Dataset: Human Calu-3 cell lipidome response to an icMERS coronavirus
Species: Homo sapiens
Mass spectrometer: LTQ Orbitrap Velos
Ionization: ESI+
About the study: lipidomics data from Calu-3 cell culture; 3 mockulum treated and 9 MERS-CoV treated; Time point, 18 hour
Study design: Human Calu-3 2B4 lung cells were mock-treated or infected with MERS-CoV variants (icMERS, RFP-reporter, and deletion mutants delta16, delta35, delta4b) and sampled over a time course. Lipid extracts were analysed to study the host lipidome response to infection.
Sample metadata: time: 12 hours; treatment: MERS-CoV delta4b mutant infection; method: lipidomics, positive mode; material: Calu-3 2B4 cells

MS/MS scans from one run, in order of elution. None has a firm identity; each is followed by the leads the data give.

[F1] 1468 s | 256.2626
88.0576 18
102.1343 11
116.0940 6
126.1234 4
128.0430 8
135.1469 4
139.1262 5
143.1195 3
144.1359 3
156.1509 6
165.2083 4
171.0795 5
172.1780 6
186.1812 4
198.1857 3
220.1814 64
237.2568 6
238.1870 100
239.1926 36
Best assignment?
Ion formula probably C16H34NO+. Much of the strong signal is not assigned to this ion.

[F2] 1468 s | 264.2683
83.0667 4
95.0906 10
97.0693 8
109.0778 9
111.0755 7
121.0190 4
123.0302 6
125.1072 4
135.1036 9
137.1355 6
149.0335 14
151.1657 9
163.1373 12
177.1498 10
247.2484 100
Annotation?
Ion formula probably C18H34N+. This scan alone may not settle the call. Much of the strong signal is not assigned to this ion.

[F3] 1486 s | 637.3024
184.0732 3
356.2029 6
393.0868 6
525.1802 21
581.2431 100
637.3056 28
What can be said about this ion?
Mass differences fit C4H8 to 581.2431. Tentative formulas, best first: C33H49O10S+ (score 0.10, explains 95%). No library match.

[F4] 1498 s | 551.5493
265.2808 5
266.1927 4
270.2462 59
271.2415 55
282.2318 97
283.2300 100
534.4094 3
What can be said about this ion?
Composition C35H71N2O2+; not identified further. This scan alone may not settle the call.

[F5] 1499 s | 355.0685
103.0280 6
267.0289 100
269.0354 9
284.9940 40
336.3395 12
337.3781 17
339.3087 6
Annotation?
Reads as siloxane background ion. This scan alone may not settle the call. Confidence 0.93.

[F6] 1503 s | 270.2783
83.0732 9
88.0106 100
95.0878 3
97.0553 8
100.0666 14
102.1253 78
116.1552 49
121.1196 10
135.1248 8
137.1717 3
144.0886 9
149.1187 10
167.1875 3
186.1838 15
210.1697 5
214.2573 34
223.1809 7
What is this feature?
Ion formula probably C17H36NO+. This scan alone may not settle the call. Much of the strong signal is not assigned to this ion.

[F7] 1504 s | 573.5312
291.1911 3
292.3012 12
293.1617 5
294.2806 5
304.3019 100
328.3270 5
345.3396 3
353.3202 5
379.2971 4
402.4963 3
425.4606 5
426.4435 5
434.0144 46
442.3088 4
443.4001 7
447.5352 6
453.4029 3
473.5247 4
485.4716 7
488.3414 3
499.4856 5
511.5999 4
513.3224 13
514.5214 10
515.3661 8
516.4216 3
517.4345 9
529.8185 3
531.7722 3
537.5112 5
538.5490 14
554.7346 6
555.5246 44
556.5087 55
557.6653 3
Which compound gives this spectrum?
Ion formula probably C35H70N2NaO2+. This ion alone may not settle the call.

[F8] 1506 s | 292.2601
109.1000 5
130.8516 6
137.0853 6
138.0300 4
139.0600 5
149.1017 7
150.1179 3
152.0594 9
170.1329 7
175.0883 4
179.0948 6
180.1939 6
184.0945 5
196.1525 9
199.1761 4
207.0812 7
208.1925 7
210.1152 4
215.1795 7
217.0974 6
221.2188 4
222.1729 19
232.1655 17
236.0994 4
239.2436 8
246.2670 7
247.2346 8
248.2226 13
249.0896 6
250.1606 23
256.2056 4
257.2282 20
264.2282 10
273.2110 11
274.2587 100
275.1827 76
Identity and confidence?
Ion formula probably C17H35NNaO+. This ion alone may not settle the call. Much of the strong signal is not assigned to this ion.

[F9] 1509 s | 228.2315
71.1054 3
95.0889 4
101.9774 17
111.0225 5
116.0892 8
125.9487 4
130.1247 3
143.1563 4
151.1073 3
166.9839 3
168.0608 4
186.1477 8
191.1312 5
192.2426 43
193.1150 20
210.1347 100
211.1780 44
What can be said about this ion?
Ion formula probably C14H30NO+. Much of the strong signal is not assigned to this ion.

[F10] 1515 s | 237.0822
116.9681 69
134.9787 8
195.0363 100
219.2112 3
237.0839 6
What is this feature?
Reads as calcium adduct ion (CaC8H21O3S+). Confidence 0.93.

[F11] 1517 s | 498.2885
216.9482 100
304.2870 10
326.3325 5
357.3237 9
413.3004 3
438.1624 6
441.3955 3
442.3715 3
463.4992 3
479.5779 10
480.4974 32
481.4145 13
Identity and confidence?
Ion formula probably C26H44NO6S+. This scan alone may not settle the call. Much of the strong signal is not assigned to this ion.

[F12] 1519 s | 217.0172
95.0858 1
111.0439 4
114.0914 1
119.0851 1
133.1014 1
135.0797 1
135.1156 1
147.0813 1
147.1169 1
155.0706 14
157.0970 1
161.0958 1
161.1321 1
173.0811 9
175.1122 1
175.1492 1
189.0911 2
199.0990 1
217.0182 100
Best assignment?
By mass alone: 111.0439 C6H7O2+. No confident formula. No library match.

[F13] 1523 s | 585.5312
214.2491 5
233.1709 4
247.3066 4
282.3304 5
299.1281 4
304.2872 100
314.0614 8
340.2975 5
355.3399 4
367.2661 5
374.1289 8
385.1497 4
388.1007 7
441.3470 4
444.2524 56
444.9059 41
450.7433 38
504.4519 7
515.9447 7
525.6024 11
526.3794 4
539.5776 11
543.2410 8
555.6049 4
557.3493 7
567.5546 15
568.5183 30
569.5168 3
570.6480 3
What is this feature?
Composition C36H70N2NaO2+; not identified further. This ion alone may not settle the call. Much of the strong signal is not assigned to this ion.

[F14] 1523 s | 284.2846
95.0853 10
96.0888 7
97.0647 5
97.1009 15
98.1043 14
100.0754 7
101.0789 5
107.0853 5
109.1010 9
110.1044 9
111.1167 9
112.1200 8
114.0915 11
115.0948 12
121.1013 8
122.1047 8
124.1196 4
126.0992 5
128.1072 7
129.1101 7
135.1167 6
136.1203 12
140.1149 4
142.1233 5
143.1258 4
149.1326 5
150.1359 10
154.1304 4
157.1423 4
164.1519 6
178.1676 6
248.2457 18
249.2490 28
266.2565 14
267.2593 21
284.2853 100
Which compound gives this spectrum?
Mass differences fit NH3 to 267.2593, H2O + NH3 to 249.2490. No confident formula. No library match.

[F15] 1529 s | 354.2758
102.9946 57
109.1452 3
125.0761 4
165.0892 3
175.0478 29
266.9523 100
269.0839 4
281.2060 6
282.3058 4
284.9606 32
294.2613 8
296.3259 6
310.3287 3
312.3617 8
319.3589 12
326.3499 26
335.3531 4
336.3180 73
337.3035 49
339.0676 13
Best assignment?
Composition C22H37NNaO+; not identified further. This ion alone may not settle the call. Much of the strong signal is not assigned to this ion.

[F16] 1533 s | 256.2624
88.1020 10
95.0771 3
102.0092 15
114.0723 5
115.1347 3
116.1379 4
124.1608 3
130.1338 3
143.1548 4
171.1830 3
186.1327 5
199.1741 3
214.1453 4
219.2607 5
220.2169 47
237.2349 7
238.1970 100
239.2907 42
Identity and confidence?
Ion formula probably C16H34NO+. This scan alone may not settle the call. Much of the strong signal is not assigned to this ion.
